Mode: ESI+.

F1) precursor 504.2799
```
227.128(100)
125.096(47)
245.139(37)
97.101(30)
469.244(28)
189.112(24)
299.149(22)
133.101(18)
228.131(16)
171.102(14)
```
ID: Precursor loses H2O + NH3 to 469.244. Tentative formulas, best first: C24H42NO10+, score 0.80. The first would be C24H38O10 as [M+NH4]+. If C24H42NO10+: assigned ions: 469.244 C24H37O9+, 299.149 C15H23O6+, 245.139 C12H21O5+, 227.128 C12H19O4+, 189.112 C9H17O4+, 171.102 C9H15O3+, 133.101 C10H13+, 125.096 C8H13O+, 97.101 C7H13+. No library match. Eluted at 4.2 min.

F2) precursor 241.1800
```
125.096(100) [C8H13O+]
107.086(76) [C8H11+]
71.086(49) [C5H11+]
99.080(48) [C6H11O+]
95.086(34) [C7H11+]
100.112(31)
81.070(23) [C6H9+]
109.101(20) [C8H13+]
69.070(19) [C5H9+]
159.969(17)
```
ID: C14H25O3+; most likely C14H24O3 as [M+H]+. No structure assigned. (p = 0.77). Eluted at 4.2 min.

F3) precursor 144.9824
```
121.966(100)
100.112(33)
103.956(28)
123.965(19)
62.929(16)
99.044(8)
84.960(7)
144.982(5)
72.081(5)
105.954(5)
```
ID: Reads as inorganic or metal-containing ion. A better scan would help confirm this. (p = 0.78). Eluted at 4.3 min.

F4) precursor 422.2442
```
130.065(100) [C9H8N+]
168.102(50) [C9H14NO2+]
233.115(39)
371.258(27)
211.094(23) [C9H13N3O3+•]
180.102(22) [C10H14NO2+]
293.186(22) [C16H25N2O3+]
95.086(11) [C7H11+]
353.248(11)
234.118(8)
```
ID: Ion formula probably C25H32N3O3+. (p = 0.56). Eluted at 4.3 min.

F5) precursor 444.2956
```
163.075(100) [C10H11O2+]
105.034(29) [C7H5O+]
151.075(23) [C9H11O2+]
99.044(19) [C5H7O2+]
149.060(18) [C9H9O2+]
89.060(17) [C4H9O2+]
81.070(12) [C6H9+]
59.050(11) [C3H7O+]
163.112(10) [C11H15O+]
247.118(10) [C11H19O6+]
```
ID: C23H42NO7+; most likely C23H38O7 as [M+NH4]+. No structure assigned. (p = 0.80). Eluted at 4.3 min.

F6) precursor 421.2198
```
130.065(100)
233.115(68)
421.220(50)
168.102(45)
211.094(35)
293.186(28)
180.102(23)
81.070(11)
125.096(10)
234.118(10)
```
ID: C21H34NaO7+; most likely C21H34O7 as [M+Na]+. No structure assigned. Eluted at 4.3 min.

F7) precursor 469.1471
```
399.326(100)
197.154(84) [C12H21O2+]
469.147(76) [precursor]
381.315(56)
417.336(52)
159.117(31) [C12H15+]
113.060(31) [C6H9O2+]
95.086(30) [C7H11+]
109.101(29) [C8H13+]
99.044(24) [C5H7O2+]
```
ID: C23H26NaO9+; most likely C23H26O9 as [M+Na]+. No structure assigned. Class: Benzene and substituted derivatives. Another ion of the same compound would help confirm this. (p = 0.93). Eluted at 4.3 min.

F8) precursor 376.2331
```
149.060(100) [C9H9O2+]
193.050(65) [C10H9O4+]
150.063(10)
105.034(10) [C7H5O+]
183.102(10) [C10H15O3+]
194.053(8)
149.023(8) [C8H5O3+]
121.101(6) [C9H13+]
155.107(4) [C9H15O2+]
165.091(3)
```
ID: Ion formula probably C18H34NO7+. A better scan would help confirm this. (p = 0.79). Eluted at 4.3 min.

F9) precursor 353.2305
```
353.230(100) [precursor]
291.196(5)
93.070(4) [C7H9+]
107.086(4) [C8H11+]
95.086(4) [C7H11+]
121.101(4) [C9H13+]
99.044(4) [C5H7O2+]
81.070(4) [C6H9+]
145.102(3) [C11H13+]
109.101(3) [C8H13+]
```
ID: Ion formula probably C18H34NaO5+. A better scan would help confirm this. (p = 0.88). Eluted at 4.3 min.

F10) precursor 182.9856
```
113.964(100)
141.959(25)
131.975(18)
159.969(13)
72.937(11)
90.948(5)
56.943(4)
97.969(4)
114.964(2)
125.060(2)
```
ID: Reads as inorganic or metal-containing ion. (p = 0.80). Eluted at 4.3 min.

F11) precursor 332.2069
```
149.060(100) [C9H9O2+]
81.070(78) [C6H9+]
95.086(71) [C7H11+]
279.232(56)
109.101(52) [C8H13+]
67.055(41) [C5H7+]
165.055(39) [C9H9O3+]
251.200(33)
123.117(31) [C9H15+]
57.070(30) [C4H9+]
```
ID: Ion formula probably C16H30NO6+. A better scan would help confirm this. (p = 0.78). Eluted at 4.3 min.

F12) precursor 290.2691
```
290.269(100) [precursor]
242.248(35) [C15H32NO+]
95.085(9) [C7H11+]
69.070(8) [C5H9+]
74.060(8) [C3H8NO+]
122.081(8) [C4H12NO3+]
109.101(7) [C8H13+]
97.101(7) [C7H13+]
273.187(6)
118.086(6) [C5H12NO2+]
```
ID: Ion formula probably C16H36NO3+. (p = 0.58). Eluted at 4.4 min.

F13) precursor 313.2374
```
167.086(100)
137.060(47) [C8H9O2+]
277.216(47) [C18H29O2+]
81.070(34) [C6H9+]
277.180(33)
125.096(27) [C8H13O+]
121.101(26) [C9H13+]
95.086(25) [C7H11+]
135.117(24) [C10H15+]
107.086(23) [C8H11+]
```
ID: Composition C18H33O4+; not identified further. (p = 1.00). Eluted at 4.4 min.

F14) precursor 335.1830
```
335.183(100) [precursor]
211.094(3) [C9H16NaO4+]
95.086(3) [C7H11+]
137.096(3) [C9H13O+]
109.101(3) [C8H13+]
123.081(3) [C8H11O+]
319.224(3)
81.070(3) [C6H9+]
193.084(2) [C9H14NaO3+]
121.101(2) [C9H13+]
```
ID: Ion formula probably C17H28NaO5+. (p = 0.61). Eluted at 4.4 min.

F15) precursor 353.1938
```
353.194(100) [precursor]
167.107(9) [C10H15O2+]
107.086(8) [C8H11+]
335.220(4)
149.096(4) [C10H13O+]
93.070(4) [C7H9+]
81.070(3) [C6H9+]
95.086(3) [C7H11+]
121.101(3) [C9H13+]
135.117(3) [C10H15+]
```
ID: Ion formula probably C17H30NaO6+. Another ion of the same compound would help confirm this. (p = 0.71). Eluted at 4.4 min.

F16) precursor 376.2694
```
149.060(100) [C9H9O2+]
193.050(58)
95.085(33) [C7H11+]
183.102(32) [C10H15O3+]
121.101(31) [C9H13+]
125.096(30) [C8H13O+]
81.070(26) [C6H9+]
109.101(25) [C8H13+]
359.220(24)
133.102(23) [C10H13+]
```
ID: C19H38NO6+; most likely C19H34O6 as [M+NH4]+. No structure assigned. (p = 0.89). Eluted at 4.4 min.

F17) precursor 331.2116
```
149.060(100) [C9H9O2+]
279.196(99)
189.113(85) [C9H17O4+]
125.096(84) [C8H13O+]
97.101(58) [C7H13+]
165.055(47) [C9H9O3+]
81.070(46) [C6H9+]
277.216(43)
95.086(42) [C7H11+]
171.102(41) [C9H15O3+]
```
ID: C17H31O6+; most likely C17H30O6 as [M+H]+. No structure assigned. (p = 0.72). Eluted at 4.4 min.

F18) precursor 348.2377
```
189.112(100) [C9H17O4+]
113.060(97) [C6H9O2+]
165.055(74) [C9H9O3+]
149.060(73) [C9H9O2+]
125.096(61) [C8H13O+]
171.102(52) [C9H15O3+]
97.101(41) [C7H13+]
277.216(26)
143.107(18) [C8H15O2+]
313.201(14) [C17H29O5+]
```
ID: C17H34NO6+; most likely C17H30O6 as [M+NH4]+. No structure assigned. (p = 0.84). Eluted at 4.4 min.

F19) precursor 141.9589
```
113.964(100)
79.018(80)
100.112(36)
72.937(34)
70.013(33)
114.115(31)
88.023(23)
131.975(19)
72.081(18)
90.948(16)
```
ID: Probably not a sample metabolite as such: iron adduct ion, FeC3H4NO2+. (p = 0.97). Eluted at 4.4 min.

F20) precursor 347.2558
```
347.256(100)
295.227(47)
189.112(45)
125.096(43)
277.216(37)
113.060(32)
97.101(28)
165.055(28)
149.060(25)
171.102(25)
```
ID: Small ions: 171.102 C9H15O3+, 125.096 C8H13O+, 113.060 C6H9O2+, 97.101 C7H13+. Formula: undetermined. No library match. Eluted at 4.4 min.

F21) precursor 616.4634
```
59.050(100) [C3H7O+]
202.085(30)
117.091(28) [C6H13O2+]
313.152(27)
315.168(11) [C15H25NO6+•]
175.133(10) [C9H19O3+]
57.034(8) [C3H5O+]
325.152(7)
291.118(7)
115.076(5) [C6H11O2+]
```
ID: Tentatively PPG (10), CC(O)COC(C)COC(C)COC(C)COC(C)COC(C)COC(C)COC(C)COC(C)COC(C)CO (C30H62O11, [M+NH4]+). Class: Organooxygen compounds. (p = 0.63). Eluted at 4.5 min.
Candidates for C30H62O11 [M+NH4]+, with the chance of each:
  PPG (10), CC(O)COC(C)COC(C)COC(C)COC(C)COC(C)COC(C)COC(C)COC(C)COC(C)CO: 0.63
  CC(O)COC(C)COC(C)COC(C)COC(C)COCC(C)OCC(C)OCC(C)OCC(C)OCC(C)O: 0.09
  other: 0.28

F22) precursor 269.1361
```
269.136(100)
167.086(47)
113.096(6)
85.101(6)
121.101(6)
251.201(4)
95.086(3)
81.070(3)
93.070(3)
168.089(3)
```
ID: Ion formula probably C12H22NaO5+. Eluted at 4.5 min.

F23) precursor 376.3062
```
332.306(100)
305.295(98)
121.101(66) [C9H13+]
161.096(64) [C11H13O+]
149.060(56) [C9H9O2+]
153.091(46) [C9H13O2+]
137.060(45) [C8H9O2+]
147.117(45) [C11H15+]
277.216(40) [C18H29O2+]
125.096(39) [C8H13O+]
```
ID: Ion formula probably C20H42NO5+. (p = 0.63). Eluted at 4.5 min.

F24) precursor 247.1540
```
89.023(100) [C3H5O3+]
71.013(24) [C3H3O2+]
57.070(20) [C4H9+]
124.087(10)
145.086(9) [C7H13O3+]
90.027(4)
58.074(1)
```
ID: Tentatively dibutyl (s)-malate, CCCCOC(=O)CC(O)C(=O)OCCCC (C12H22O5, [M+H]+). Class: Hydroxy acids and derivatives. (p = 0.67). Eluted at 4.5 min.
Candidates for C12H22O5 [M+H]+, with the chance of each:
  dibutyl (s)-malate, CCCCOC(=O)CC(O)C(=O)OCCCC: 0.67
  other: 0.33

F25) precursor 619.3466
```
315.168(100) [C16H24N2NaO3+]
202.084(94) [C10H13NNaO2+]
148.074(27) [C7H11NNaO+]
316.171(18)
327.168(18)
203.088(11)
291.118(10) [C23H15+]
328.171(3)
184.074(2)
149.077(2)
```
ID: Likely Stercobilinogen, CCC1C(=O)NC(Cc2[nH]c(Cc3[nH]c(CC4NC(=O)C(C)C4CC)c(C)c3CCC(=O)O)c(CCC(=O)O)c2C)C1C (C33H48N4O6, [M+Na]+). (p = 0.77). Eluted at 4.5 min.
Candidates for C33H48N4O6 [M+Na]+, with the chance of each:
  Stercobilinogen, CCC1C(=O)NC(Cc2[nH]c(Cc3[nH]c(CC4NC(=O)C(C)C4CC)c(C)c3CCC(=O)O)c(CCC(=O)O)c2C)C1C: 0.77
  other: 0.23

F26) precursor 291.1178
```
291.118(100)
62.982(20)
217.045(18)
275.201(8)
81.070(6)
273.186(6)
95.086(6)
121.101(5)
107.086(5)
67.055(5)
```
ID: Small ions: 121.101 C9H13+, 107.086 C8H11+, 95.086 C7H11+, 81.070 C6H9+, 67.055 C5H7+. Formula: undetermined. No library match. Eluted at 4.5 min.

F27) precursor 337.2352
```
337.235(100) [precursor]
303.195(8)
93.070(8) [C7H9+]
95.086(7) [C7H11+]
81.070(7) [C6H9+]
149.096(5) [C10H13O+]
107.086(5) [C8H11+]
269.137(5)
127.076(5) [C7H11O2+]
69.070(4) [C5H9+]
```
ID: Ion formula probably C18H34NaO4+. Another ion of the same compound would help confirm this. (p = 0.60). Eluted at 4.5 min.

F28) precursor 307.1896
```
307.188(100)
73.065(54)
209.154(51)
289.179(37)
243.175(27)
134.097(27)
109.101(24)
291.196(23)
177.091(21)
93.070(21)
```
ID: Precursor loses H2O to 289.179, CH2O2 + H2O to 243.175. Small ions: 134.097 C9H12N+, 109.101 C8H13+, 93.070 C7H9+, 73.065 C4H9O+. Formula: undetermined. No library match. Eluted at 4.5 min.

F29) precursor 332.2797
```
173.117(100) [C9H17O3+]
109.101(71) [C8H13+]
155.107(68) [C9H15O2+]
149.060(66)
279.232(64) [C18H31O2+]
95.086(56) [C7H11+]
81.070(38) [C6H9+]
57.070(37) [C4H9+]
67.055(36) [C5H7+]
121.101(34) [C9H13+]
```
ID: A weak lead: FA 18:1;O2, C18H34O4, [M+NH4]+. (p = 0.51). Eluted at 4.6 min.

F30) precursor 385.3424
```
130.087(100) [C6H12NO2+]
84.081(94) [C5H10N+]
385.342(53) [precursor]
115.087(44) [C5H11N2O+]
322.310(17) [C21H40NO+]
95.086(16) [C7H11+]
70.065(15) [C4H8N+]
93.070(13) [C7H9+]
81.070(12) [C6H9+]
121.101(11) [C9H13+]
```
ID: [M+H]+ of C22H44N2O3; a weak lead is Ornithine-C17:0, CCCCCCCCCCCCCCCCC(=O)NC(CCCN)C(=O)O or something close to it. Class: Carboxylic acids and derivatives. (p = 0.52). Eluted at 4.6 min.
Candidates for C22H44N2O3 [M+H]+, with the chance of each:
  Ornithine-C17:0, CCCCCCCCCCCCCCCCC(=O)NC(CCCN)C(=O)O: 0.52
  Lys-C16:0, CCCCCCCCCCCCCCCC(=O)NC(CCCCN)C(=O)O: 0.25
  2-amino-6-(hexadecanoylamino)hexanoic acid, CCCCCCCCCCCCCCCC(=O)NCCCCC(N)C(=O)O: 0.04
  other: 0.19

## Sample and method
Organism or sample type: Homo sapiens
Mass spectrometer: Q Exactive
Study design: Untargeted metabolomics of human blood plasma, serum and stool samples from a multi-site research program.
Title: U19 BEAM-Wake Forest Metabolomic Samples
Tags: Serum, Plasma, Fecal
